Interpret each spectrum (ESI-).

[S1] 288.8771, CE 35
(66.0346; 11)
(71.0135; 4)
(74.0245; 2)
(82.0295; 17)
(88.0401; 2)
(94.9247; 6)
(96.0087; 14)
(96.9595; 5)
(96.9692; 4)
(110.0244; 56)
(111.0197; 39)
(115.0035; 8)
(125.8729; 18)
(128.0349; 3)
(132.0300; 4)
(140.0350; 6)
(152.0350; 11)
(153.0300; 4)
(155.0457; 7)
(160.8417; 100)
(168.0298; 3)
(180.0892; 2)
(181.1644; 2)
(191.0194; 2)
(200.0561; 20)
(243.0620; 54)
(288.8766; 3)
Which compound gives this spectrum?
Reads as inorganic or metal-containing ion. A better scan would help confirm this. The spectrum may be mixed. tR 2.0 min.

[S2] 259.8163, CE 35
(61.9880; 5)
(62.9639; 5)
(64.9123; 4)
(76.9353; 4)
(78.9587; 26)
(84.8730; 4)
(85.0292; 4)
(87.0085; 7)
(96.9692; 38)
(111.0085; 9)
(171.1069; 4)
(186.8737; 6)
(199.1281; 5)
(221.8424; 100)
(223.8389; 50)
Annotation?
Reads as inorganic or metal-containing ion. tR 2.0 min.

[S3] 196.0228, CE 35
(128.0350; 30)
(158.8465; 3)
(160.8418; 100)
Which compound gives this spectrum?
The ion is C6H7NNaO5-. Another ion of the same compound would help confirm this. Much of the strong signal is not assigned to this ion. The spectrum may be mixed. tR 2.0 min.

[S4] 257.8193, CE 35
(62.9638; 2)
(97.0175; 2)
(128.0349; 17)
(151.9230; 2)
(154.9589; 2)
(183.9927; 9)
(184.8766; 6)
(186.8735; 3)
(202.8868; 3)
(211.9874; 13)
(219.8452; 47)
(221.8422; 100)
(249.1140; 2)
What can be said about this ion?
Reads as inorganic or metal-containing ion. tR 2.0 min.

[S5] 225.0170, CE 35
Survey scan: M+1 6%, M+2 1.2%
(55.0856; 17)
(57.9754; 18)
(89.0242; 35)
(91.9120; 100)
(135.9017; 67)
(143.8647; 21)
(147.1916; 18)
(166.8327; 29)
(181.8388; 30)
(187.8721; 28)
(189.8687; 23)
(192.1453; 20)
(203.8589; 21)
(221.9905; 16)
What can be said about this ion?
Reads as inorganic or metal-containing ion. tR 2.0 min.

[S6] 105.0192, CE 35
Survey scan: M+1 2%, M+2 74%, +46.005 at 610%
(59.0135; 32) C2H3O2- (loss of CH2O2)
(69.1056; 14)
(69.6290; 13)
(75.0085; 41) C2H3O3- (loss of CH2O)
(90.4803; 14)
(105.0190; 100) C3H5O4- (precursor)
Identity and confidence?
The ion is C3H5O4-. tR 2.1 min.

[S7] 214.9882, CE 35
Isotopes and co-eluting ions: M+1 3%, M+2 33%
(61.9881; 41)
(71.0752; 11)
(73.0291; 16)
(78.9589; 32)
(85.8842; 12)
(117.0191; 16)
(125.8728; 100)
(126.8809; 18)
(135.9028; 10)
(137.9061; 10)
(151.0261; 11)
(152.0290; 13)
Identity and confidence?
Reads as inorganic or metal-containing ion. tR 2.1 min.

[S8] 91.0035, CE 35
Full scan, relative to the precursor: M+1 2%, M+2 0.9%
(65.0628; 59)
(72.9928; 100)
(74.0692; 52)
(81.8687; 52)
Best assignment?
Best ion formula, uncertain: C2H3O4-. A better scan would help confirm this. Much of the strong signal is not assigned to this ion. tR 2.1 min.

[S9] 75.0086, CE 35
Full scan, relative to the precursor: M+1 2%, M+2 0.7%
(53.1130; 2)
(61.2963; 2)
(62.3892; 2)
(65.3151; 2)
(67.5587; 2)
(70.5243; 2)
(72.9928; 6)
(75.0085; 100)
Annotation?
The ion is C2H3O3-. A better scan would help confirm this. tR 2.1 min.

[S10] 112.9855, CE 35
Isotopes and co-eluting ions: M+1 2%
(53.0789; 4)
(55.0446; 4)
(59.0118; 5)
(59.0137; 3)
(60.0292; 4)
(68.9954; 100) CF3- (loss of CO2)
(69.0344; 6)
(84.9904; 6) CF3O- (loss of CO)
(94.0683; 4)
Identity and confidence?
Likely Trifluoroacetic acid, O=C(O)C(F)(F)F (C2HF3O2, [M-H]-). A better scan would help confirm this. tR 2.1 min.
Structure candidates for C2HF3O2 [M-H]-, most likely first: 77% Trifluoroacetic acid, O=C(O)C(F)(F)F; 23% other

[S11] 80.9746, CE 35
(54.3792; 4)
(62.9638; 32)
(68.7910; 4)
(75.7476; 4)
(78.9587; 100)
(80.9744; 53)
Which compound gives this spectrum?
The ion is H2O3P-. May be an in-source fragment. tR 2.1 min.

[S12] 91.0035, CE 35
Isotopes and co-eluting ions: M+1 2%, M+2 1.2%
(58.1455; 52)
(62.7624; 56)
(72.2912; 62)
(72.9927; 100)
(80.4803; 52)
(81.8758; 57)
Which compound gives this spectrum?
Best ion formula, uncertain: C2H3O4-. A better scan would help confirm this. Much of the strong signal is not assigned to this ion. tR 2.1 min.

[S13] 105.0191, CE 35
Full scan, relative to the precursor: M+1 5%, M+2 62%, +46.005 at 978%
(59.0135; 42) C2H3O2- (loss of CH2O2)
(60.0005; 19)
(70.9927; 17)
(75.0060; 18)
(75.0083; 87) C2H3O3- (loss of CH2O)
(76.0318; 17)
(79.9847; 18)
(105.0190; 100) C3H5O4- (precursor)
What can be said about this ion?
The ion is C3H5O4-. A better scan would help confirm this. tR 2.1 min.

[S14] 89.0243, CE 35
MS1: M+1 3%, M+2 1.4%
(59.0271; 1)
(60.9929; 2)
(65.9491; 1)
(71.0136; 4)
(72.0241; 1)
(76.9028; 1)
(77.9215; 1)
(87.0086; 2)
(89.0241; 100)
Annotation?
Likely Lactic acid, CC(O)C(=O)O (C3H6O3, [M-H]-). tR 2.1 min.

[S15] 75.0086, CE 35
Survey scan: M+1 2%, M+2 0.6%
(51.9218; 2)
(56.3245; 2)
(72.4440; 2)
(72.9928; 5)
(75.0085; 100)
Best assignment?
Best ion formula, uncertain: C2H3O3-. tR 2.2 min.

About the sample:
Source: Homo sapiens
MS platform: Thermo Fusion Tribrid Orbitrap
Study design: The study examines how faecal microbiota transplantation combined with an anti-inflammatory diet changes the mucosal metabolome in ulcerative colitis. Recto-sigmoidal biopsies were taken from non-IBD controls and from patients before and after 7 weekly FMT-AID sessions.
Run details: material: colon biopsy; treatment: after FMT-AID; clinical group: ulcerative colitis; chromatography: Reversed phase; ACQUITY UPLC CSH C18 (100 x 1 mm, 1.7 um); factor: Post-FMT
Project: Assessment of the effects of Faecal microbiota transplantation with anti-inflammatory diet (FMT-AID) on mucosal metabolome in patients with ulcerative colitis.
